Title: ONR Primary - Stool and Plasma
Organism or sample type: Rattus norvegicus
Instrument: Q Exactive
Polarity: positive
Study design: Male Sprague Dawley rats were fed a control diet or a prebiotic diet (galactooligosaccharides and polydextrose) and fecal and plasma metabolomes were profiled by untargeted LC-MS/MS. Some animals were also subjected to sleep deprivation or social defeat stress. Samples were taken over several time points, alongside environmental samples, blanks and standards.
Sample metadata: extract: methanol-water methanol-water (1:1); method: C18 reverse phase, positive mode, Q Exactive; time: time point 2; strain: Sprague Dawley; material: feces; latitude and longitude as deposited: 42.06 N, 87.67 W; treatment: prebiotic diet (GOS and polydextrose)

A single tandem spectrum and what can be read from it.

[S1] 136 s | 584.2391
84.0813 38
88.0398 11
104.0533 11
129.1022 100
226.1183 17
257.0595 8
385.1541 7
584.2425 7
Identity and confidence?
Fragments with one fitting formula: 129.1022 C6H13N2O+, 88.0398 C3H6NO2+, 84.0813 C5H10N+.
